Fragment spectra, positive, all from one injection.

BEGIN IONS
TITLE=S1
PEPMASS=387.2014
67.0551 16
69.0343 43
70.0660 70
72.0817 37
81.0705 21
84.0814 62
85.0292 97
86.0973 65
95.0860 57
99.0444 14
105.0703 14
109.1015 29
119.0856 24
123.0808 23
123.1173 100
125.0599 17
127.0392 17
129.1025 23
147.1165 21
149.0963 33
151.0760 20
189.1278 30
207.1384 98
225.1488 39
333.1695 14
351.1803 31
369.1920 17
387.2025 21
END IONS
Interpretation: Mass differences fit H2O to 369.1920, 2 H2O to 351.1803, C6H10O5 to 225.1488, C6H12O6 to 207.1384. Fragments with one fitting formula: 151.0760 C9H11O2+, 149.0963 C10H13O+, 129.1025 C6H13N2O+, 127.0392 C6H7O3+, 125.0599 C7H9O2+, 123.1173 C9H15+, 123.0808 C8H11O+, 119.0856 C9H11+, 109.1015 C8H13+, 105.0703 C8H9+, 99.0444 C5H7O2+, 95.0860 C7H11+. No formula scored well. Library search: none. CE 27.5.

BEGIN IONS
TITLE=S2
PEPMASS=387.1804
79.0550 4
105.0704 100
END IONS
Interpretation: Tentative composition C22H27O6+. (p = 0.86). CE 27.5.
Peaks:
- 105.0704 C8H9+
- 79.0550 C6H7+

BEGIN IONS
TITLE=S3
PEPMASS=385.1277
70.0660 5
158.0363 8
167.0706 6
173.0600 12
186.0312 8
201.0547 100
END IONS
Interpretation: Tentative composition C21H21O7+. (p = 0.80). CE 27.5.
Peaks:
- 201.0547 C12H9O3+
- 173.0600 C11H9O2+
- 167.0706 C9H11O3+

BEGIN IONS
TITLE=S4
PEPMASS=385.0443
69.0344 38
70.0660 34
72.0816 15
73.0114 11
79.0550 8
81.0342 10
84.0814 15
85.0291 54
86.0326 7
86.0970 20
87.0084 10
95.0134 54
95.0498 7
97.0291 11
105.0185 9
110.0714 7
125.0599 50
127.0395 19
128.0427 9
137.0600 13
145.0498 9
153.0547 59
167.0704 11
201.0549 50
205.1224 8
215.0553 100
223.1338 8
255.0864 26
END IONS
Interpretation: Fragments with one fitting formula: 153.0547 C8H9O3+, 145.0498 C6H9O4+, 137.0600 C8H9O2+, 127.0395 C6H7O3+, 125.0599 C7H9O2+, 110.0714 C5H8N3+, 105.0185 C3H5O4+, 95.0134 C5H3O2+, 86.0970 C5H12N+. No formula scored well. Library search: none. CE 27.5.

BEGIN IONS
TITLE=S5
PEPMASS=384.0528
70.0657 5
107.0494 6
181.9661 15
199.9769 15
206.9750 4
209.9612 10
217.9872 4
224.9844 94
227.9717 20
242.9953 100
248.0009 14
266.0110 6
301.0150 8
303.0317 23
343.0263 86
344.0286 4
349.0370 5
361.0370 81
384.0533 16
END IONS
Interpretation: Fragments with one fitting formula: 107.0494 C7H7O+. No formula scored well. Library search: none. CE 27.5.

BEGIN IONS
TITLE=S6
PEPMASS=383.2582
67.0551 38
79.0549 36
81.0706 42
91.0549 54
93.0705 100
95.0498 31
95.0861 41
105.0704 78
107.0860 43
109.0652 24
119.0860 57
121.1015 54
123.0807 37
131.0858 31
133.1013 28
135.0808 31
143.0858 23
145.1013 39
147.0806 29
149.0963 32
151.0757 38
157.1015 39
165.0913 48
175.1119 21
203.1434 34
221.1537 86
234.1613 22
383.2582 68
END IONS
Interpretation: Likely formula C25H34O3 ([M+H]+, ion C25H35O3+). Likely class: Prenol lipids. (p = 0.74). CE 27.5.
Peaks:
- 383.2582 precursor
- 234.1613 C15H22O2+•
- 221.1537 C14H21O2+
- 203.1434 C14H19O+
- 175.1119 C12H15O+
- 165.0913 C10H13O2+
- 157.1015 C12H13+
- 151.0757 C9H11O2+
- 149.0963 C10H13O+
- 147.0806 C10H11O+
- 145.1013 C11H13+
- 143.0858 C11H11+
- 135.0808 C9H11O+
- 133.1013 C10H13+
- 131.0858 C10H11+
- 123.0807 C8H11O+
- 121.1015 C9H13+
- 119.0860 C9H11+
- 109.0652 C7H9O+
- 107.0860 C8H11+
- 105.0704 C8H9+
- 95.0861 C7H11+
- 95.0498 C6H7O+
- 93.0705 C7H9+
- 91.0549 C7H7+
- 81.0706 C6H9+
- 79.0549 C6H7+
- 67.0551 C5H7+
Structure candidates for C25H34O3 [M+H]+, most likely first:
- 0.25 5,6-epoxy-3-hydroxy-5,6-dihydro-12'-apo-beta-caroten-12'-al, CC(C=O)=CC=CC=C(C)C=CC=C(C)C=CC12OC1(C)CC(O)CC2(C)C
- 0.04 CC(C=O)=CC=CC=C(C)C=CC=C(C)C=C=C1C(C)(C)CC(O)CC1(C)O
- 0.03 CC(C=CC=C(C)C=CC1=C(C)C(=O)C(O)CC1(C)C)=CC=CC=C(C)CO (in silico)
- 0.68 other

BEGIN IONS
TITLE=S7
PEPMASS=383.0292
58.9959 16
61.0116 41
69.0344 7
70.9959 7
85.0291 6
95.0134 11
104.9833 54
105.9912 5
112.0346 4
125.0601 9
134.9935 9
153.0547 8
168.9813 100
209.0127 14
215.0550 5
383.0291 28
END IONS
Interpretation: Fragments with one fitting formula: 153.0547 C8H9O3+, 125.0601 C7H9O2+, 95.0134 C5H3O2+. No formula scored well. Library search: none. CE 27.5.

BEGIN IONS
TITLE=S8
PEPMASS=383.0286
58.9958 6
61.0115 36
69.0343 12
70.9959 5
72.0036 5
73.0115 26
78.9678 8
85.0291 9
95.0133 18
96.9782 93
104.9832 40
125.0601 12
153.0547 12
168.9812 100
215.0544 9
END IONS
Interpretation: Fragments with one fitting formula: 153.0547 C8H9O3+, 125.0601 C7H9O2+, 95.0133 C5H3O2+. No formula scored well. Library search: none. CE 27.5.

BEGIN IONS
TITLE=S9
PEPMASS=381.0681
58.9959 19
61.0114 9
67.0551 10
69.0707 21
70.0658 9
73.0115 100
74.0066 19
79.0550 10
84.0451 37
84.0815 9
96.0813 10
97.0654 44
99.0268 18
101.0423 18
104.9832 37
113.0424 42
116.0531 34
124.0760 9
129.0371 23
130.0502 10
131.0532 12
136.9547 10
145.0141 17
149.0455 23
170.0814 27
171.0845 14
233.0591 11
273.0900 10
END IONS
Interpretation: Fragments with one fitting formula: 170.0814 C8H12NO3+, 130.0502 C5H8NO3+, 124.0760 C7H10NO+, 97.0654 C6H9O+, 96.0813 C6H10N+. No formula scored well. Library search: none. CE 27.5.

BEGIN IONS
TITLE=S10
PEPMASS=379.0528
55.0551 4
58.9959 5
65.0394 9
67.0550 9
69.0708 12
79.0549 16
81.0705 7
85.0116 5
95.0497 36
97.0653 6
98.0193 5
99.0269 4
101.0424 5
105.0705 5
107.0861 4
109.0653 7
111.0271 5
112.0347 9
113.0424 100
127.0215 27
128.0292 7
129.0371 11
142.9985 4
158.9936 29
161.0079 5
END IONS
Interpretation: Fragments with one fitting formula: 109.0653 C7H9O+, 97.0653 C6H9O+, 95.0497 C6H7O+. Tentative formulas, best first: C15H15N4O4S2+ 0.19. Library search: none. CE 27.5.

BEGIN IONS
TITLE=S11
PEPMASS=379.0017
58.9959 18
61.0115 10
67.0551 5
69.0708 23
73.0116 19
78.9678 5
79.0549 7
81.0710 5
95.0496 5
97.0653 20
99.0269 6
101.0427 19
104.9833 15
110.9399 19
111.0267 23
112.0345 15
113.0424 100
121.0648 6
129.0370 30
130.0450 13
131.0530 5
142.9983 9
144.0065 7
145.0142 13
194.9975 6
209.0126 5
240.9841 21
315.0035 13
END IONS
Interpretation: Fragments with one fitting formula: 121.0648 C8H9O+, 97.0653 C6H9O+, 95.0496 C6H7O+. No formula scored well. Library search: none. CE 27.5.

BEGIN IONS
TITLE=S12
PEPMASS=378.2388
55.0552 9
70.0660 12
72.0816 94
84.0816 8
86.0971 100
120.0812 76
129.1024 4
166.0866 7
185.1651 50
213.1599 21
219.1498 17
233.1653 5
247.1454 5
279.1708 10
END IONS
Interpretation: Tentatively Val-Ile-Phe, CCC(C)C(NC(=O)C(N)C(C)C)C(=O)NC(Cc1ccccc1)C(=O)O or a related isomer (C20H31N3O4, [M+H]+). Likely class: Polypeptides. (p = 0.52). CE 27.5.
Peaks:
- 279.1708 C15H23N2O3+
- 247.1454 C14H19N2O2+
- 233.1653 C14H21N2O+
- 219.1498 C13H19N2O+
- 213.1599 C11H21N2O2+
- 185.1651 C10H21N2O+
- 166.0866 C9H12NO2+
- 129.1024 C6H13N2O+
- 120.0812 C8H10N+
- 86.0971 C5H12N+
- 84.0816 C5H10N+
- 72.0816 C4H10N+
- 70.0660 C4H8N+
- 55.0552 C4H7+
Structure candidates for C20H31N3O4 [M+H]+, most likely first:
- 0.19 Val-Leu-Phe, CC(C)CC(NC(=O)C(N)C(C)C)C(=O)NC(Cc1ccccc1)C(=O)O
- 0.08 Val-Ile-Phe, CCC(C)C(NC(=O)C(N)C(C)C)C(=O)NC(Cc1ccccc1)C(=O)O
- 0.73 other

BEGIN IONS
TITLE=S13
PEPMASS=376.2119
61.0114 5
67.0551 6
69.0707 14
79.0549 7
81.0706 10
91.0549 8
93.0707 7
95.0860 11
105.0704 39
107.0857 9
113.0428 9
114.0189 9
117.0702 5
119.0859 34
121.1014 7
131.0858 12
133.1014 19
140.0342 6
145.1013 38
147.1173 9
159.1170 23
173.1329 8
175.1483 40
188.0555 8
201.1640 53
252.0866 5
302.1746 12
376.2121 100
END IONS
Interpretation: Likely formula C21H29NO5 ([M+H]+, ion C21H30NO5+). (p = 0.79). CE 27.5.
Peaks:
- 376.2121 precursor
- 302.1746 C18H24NO3+
- 252.0866 C12H14NO5+
- 201.1640 C15H21+
- 188.0555 C7H10NO5+
- 175.1483 C13H19+
- 173.1329 C13H17+
- 159.1170 C12H15+
- 147.1173 C11H15+
- 145.1013 C11H13+
- 140.0342 C6H6NO3+
- 133.1014 C10H13+
- 131.0858 C10H11+
- 121.1014 C9H13+
- 119.0859 C9H11+
- 117.0702 C9H9+
- 114.0189 C4H4NO3+
- 107.0857 C8H11+
- 105.0704 C8H9+
- 95.0860 C7H11+
- 93.0707 C7H9+
- 91.0549 C7H7+
- 81.0706 C6H9+
- 79.0549 C6H7+
- 69.0707 C5H9+
- 67.0551 C5H7+

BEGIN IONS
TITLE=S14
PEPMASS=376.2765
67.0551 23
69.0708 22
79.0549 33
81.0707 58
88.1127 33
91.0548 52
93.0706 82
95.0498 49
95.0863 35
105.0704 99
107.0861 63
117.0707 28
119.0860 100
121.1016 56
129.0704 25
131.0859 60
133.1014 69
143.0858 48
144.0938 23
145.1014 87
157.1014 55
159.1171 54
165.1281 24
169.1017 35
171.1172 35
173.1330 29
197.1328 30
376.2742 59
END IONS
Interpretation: Fragments with one fitting formula: 173.1330 C13H17+, 171.1172 C13H15+, 169.1017 C13H13+, 165.1281 C11H17O+, 159.1171 C12H15+, 157.1014 C12H13+, 145.1014 C11H13+, 143.0858 C11H11+, 133.1014 C10H13+, 131.0859 C10H11+, 129.0704 C10H9+, 121.1016 C9H13+, 119.0860 C9H11+, 107.0861 C8H11+, 105.0704 C8H9+, 91.0548 C7H7+. No formula scored well. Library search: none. CE 27.5.

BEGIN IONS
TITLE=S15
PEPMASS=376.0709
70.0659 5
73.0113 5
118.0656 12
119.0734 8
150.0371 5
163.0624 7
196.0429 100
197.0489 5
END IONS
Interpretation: Fragments with one fitting formula: 118.0656 C8H8N+. No formula scored well. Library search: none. CE 27.5.

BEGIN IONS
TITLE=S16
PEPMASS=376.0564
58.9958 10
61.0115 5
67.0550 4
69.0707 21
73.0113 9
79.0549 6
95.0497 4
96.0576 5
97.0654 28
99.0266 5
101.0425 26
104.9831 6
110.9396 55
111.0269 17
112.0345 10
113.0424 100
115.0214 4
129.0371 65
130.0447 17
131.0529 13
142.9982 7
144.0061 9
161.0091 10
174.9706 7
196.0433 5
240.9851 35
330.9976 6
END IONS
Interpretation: Fragments with one fitting formula: 142.9982 C5H3O5+, 97.0654 C6H9O+. No formula scored well. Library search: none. CE 27.5.

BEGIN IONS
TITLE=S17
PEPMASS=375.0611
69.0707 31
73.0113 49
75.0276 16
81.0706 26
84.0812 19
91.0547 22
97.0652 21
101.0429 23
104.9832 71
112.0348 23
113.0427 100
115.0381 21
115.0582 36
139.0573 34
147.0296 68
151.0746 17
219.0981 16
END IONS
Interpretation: Fragments with one fitting formula: 97.0652 C6H9O+, 91.0547 C7H7+, 84.0812 C5H10N+. No formula scored well. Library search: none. CE 27.5.

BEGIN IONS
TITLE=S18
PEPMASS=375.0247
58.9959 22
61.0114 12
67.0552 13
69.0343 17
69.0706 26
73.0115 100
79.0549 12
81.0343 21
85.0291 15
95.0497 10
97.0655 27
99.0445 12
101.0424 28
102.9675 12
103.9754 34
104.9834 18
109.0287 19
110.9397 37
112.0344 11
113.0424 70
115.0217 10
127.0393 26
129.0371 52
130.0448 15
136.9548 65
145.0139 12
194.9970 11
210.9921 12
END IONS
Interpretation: Fragments with one fitting formula: 145.0139 C5H5O5+, 127.0393 C6H7O3+, 109.0287 C6H5O2+, 99.0445 C5H7O2+, 95.0497 C6H7O+. No formula scored well. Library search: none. CE 27.5.

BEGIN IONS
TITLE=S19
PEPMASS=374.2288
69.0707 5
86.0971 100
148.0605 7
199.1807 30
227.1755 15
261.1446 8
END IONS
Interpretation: Tentatively Ile-Ile-Glu, CCC(C)C(N)C(=O)NC(C(=O)NC(CCC(=O)O)C(=O)O)C(C)CC or a related isomer (C17H31N3O6, [M+H]+). (p = 0.51). CE 27.5.
Peaks:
- 261.1446 C11H21N2O5+
- 227.1755 C12H23N2O2+
- 199.1807 C11H23N2O+
- 148.0605 C5H10NO4+
- 86.0971 C5H12N+
- 69.0707 C5H9+
Structure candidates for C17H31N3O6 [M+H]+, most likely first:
- 0.17 Ile-Ile-Glu, CCC(C)C(N)C(=O)NC(C(=O)NC(CCC(=O)O)C(=O)O)C(C)CC
- 0.10 Leu-Leu-Glu, CC(C)CC(N)C(=O)NC(CC(C)C)C(=O)NC(CCC(=O)O)C(=O)O
- 0.07 Ile-Leu-Glu, CCC(C)C(N)C(=O)NC(CC(C)C)C(=O)NC(CCC(=O)O)C(=O)O
- 0.05 Leu-Ile-Glu, CCC(C)C(NC(=O)C(N)CC(C)C)C(=O)NC(CCC(=O)O)C(=O)O
- 0.61 other

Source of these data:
Study organism: Allium macrostemon
Instrument: Q Exactive
Data set: Reference metabolome of Allium macrostemon, several tissues, redundant spectra removed
